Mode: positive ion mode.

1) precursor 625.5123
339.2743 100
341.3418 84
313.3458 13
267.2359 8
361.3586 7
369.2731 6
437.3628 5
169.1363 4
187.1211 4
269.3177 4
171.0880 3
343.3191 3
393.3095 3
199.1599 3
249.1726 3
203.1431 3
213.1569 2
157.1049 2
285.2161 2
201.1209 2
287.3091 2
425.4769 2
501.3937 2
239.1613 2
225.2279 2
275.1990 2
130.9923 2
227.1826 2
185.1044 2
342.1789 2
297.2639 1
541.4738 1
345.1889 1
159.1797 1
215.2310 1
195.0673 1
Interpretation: The ion is C41H69O4+. A better scan would help confirm this. Eluted at 2866 s.

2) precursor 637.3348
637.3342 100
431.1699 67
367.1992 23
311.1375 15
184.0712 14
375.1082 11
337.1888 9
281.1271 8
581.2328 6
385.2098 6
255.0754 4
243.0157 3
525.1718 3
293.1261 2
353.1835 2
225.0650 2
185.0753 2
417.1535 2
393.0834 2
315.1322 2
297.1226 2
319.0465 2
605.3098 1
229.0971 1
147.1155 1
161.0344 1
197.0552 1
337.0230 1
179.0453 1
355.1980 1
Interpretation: Ranked ion formulas (unconfirmed): C34H55O7P2+, score 0.33. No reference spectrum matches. Eluted at 2872 s.

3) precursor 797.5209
339.2857 100 C21H39O3+
459.2435 71 C21H41NaO7P+
120.9649 33
361.2673 14 C21H38NaO3+
184.0713 11 C9H12O4+•
195.0007 6 C3H9NaO6P+
222.0114 3
441.2325 3
185.0747 2
265.2502 2
135.1153 1
247.2394 1
Interpretation: Tentative composition C42H79NaO10P+. Eluted at 2883 s.

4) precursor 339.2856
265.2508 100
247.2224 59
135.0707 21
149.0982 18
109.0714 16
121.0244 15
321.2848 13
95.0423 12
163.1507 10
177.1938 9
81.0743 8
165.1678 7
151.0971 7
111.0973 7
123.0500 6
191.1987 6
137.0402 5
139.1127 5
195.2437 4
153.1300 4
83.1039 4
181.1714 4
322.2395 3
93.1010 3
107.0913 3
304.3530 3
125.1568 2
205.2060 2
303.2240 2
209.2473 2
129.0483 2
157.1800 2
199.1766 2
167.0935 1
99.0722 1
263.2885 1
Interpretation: The ion is C21H39O3+. A better scan would help confirm this. Some main peaks are unassigned, so the spectrum may be mixed. Eluted at 2889 s.

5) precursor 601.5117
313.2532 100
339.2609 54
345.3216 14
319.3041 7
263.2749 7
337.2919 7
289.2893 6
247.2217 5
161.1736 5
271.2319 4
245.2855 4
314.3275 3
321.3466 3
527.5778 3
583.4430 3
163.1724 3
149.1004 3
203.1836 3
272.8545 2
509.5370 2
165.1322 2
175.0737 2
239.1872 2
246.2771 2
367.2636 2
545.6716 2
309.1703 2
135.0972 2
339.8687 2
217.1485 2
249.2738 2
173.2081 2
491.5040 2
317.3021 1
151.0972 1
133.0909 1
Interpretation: The ion is C39H69O4+. A better scan would help confirm this. Eluted at 2890 s.

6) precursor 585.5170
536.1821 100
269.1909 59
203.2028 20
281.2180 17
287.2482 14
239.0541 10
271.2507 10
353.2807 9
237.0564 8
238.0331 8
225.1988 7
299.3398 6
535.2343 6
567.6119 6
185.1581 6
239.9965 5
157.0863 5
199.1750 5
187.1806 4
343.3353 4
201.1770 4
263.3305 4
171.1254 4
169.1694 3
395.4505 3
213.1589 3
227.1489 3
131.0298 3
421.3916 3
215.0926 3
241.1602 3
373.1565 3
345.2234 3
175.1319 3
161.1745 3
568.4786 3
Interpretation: Tentative composition C39H69O3+. A better scan would help confirm this. Some main peaks are unassigned, so the spectrum may be mixed. Eluted at 2892 s.

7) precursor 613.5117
327.2854 100 C20H39O3+
95.0846 37 C7H11+
613.5104 33 C40H69O4+ precursor
119.0842 23 C9H11+
203.1768 19 C15H23+
133.0998 19 C10H13+
109.1001 19 C8H13+
91.0533 17 C7H7+
105.0688 17 C8H9+
97.1002 12 C7H13+
93.0689 11 C7H9+
121.0998 11 C9H13+
381.2956 10 C23H41O4+
123.1156 9 C9H15+
269.2232 9 C20H29+
131.0840 9 C10H11+
107.0844 8 C8H11+
147.1149 8 C11H15+
145.0995 7 C11H13+
253.2505 7 C17H33O+
117.0686 6 C9H9+
171.1156 5 C13H15+
161.1309 5 C12H17+
97.0638 5 C6H9O+
135.1153 5 C10H15+
137.1312 5 C10H17+
111.1157 4
157.0994 4
143.0847 4
123.0794 3
149.1306 3
358.0686 3
129.0677 3
199.1467 3
287.2309 3
175.1462 3
Interpretation: Tentative composition C40H69O4+. Eluted at 2892 s.

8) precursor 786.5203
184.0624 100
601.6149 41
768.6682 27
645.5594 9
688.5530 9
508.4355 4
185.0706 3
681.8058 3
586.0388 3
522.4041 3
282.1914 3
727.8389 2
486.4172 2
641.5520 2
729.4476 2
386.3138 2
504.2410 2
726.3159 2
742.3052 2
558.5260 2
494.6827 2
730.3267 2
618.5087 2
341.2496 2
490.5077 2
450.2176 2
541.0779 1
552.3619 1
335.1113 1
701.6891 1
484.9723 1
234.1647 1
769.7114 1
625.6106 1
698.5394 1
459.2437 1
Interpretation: Tentative composition C42H77NO10P+. Eluted at 2902 s.

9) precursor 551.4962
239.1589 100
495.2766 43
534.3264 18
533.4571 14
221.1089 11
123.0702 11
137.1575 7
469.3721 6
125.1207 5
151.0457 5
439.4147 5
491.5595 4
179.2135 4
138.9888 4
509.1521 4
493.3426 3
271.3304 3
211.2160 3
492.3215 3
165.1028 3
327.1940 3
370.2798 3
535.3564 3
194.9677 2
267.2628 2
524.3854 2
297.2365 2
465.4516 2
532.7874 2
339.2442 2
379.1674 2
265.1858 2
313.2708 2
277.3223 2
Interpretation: The ion is C35H67O4+. A better scan would help confirm this. Eluted at 2911 s.

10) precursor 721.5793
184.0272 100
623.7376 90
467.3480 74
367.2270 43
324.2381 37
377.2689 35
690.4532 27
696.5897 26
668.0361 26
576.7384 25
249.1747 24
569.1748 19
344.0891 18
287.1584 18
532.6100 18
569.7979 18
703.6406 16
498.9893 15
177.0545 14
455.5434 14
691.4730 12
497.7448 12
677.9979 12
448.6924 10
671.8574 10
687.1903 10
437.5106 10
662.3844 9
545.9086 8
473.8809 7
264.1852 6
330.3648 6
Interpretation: Tentative composition C39H82N2O7P+. A better scan would help confirm this. Eluted at 2920 s.

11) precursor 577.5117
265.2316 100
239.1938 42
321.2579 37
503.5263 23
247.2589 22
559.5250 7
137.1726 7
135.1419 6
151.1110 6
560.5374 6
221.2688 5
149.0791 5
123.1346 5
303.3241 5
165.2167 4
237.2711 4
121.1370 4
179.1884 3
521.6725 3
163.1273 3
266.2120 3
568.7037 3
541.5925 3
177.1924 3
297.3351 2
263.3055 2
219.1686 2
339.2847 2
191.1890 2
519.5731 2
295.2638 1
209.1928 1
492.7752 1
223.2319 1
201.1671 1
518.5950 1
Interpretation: The ion is C37H69O4+. A better scan would help confirm this. Some main peaks are unassigned, so the spectrum may be mixed. Eluted at 2928 s.

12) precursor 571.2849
459.1615 100 C19H34NaO7P2+
403.0992 19 C15H26NaO7P2+
515.2233 15 C23H42NaO7P2+
458.1671 8
402.1055 2
457.1653 1
347.0370 1
Interpretation: [M+Na]+ of C27H50O7P2; best candidate, uncertain: Belfosdil, CCCCOP(=O)(CC(CCOc1ccccc1)CP(=O)(OCCCC)OCCCC)OCCCC. (p = 0.57). Eluted at 2930 s.
Ranked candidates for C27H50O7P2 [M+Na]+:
Belfosdil, CCCCOP(=O)(CC(CCOc1ccccc1)CP(=O)(OCCCC)OCCCC)OCCCC (57%)
not listed (43%)

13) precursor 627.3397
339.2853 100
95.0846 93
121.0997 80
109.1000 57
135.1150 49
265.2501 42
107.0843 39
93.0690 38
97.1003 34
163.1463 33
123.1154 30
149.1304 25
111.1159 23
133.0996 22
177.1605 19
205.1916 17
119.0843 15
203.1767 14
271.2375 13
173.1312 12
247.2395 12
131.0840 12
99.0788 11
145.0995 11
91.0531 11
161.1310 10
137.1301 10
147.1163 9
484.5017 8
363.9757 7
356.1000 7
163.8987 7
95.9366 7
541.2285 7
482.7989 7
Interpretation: Fragments with one fitting formula: 163.1463 C12H19+, 161.1310 C12H17+, 145.0995 C11H13+, 135.1150 C10H15+, 133.0996 C10H13+, 131.0840 C10H11+, 123.1154 C9H15+, 121.0997 C9H13+, 119.0843 C9H11+, 111.1159 C8H15+, 109.1000 C8H13+, 107.0843 C8H11+, 97.1003 C7H13+, 95.0846 C7H11+, 93.0690 C7H9+, 91.0531 C7H7+. Ranked ion formulas (unconfirmed): C35H51N2O6S+, score 0.08. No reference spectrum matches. Eluted at 2932 s.

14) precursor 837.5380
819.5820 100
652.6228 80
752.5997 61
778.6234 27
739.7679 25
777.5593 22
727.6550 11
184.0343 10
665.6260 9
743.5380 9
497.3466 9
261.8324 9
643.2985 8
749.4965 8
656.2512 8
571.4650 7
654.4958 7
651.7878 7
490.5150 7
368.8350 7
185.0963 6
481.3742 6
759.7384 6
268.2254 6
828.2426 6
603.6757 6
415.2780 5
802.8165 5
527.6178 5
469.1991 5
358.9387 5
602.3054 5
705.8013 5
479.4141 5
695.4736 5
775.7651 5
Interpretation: Tentative composition C46H79NO10P+. The selected precursor is its M+1 isotope peak. Eluted at 2933 s.

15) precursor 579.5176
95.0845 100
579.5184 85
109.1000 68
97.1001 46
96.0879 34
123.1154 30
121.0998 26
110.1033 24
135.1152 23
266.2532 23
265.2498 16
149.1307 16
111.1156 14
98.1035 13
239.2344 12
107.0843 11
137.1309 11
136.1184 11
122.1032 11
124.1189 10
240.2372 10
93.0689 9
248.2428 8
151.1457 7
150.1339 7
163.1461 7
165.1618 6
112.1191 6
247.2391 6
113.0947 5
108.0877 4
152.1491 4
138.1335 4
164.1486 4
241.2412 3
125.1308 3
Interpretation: Fragments with one fitting formula: 165.1618 C12H21+, 163.1461 C12H19+, 149.1307 C11H17+, 137.1309 C10H17+, 135.1152 C10H15+, 123.1154 C9H15+, 121.0998 C9H13+, 113.0947 C7H13O+, 111.1156 C8H15+, 109.1000 C8H13+, 107.0843 C8H11+, 97.1001 C7H13+, 95.0845 C7H11+, 93.0689 C7H9+. No confident formula. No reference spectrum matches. Eluted at 2935 s.

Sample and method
Source: Homo sapiens
Mass spectrometer: LTQ Orbitrap Velos
Study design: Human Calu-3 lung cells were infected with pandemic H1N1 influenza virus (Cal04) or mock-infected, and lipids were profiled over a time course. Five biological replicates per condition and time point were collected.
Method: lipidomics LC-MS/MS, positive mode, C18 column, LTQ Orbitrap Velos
Material: cultured lung cells, lipid extract
Time: 12 h
Treatment: pandemic H1N1 influenza virus (Cal04)
Strain: Calu-3
Extract: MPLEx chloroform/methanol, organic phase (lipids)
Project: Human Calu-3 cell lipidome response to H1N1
Keywords: omics, lipidomics, H7N9
MassIVE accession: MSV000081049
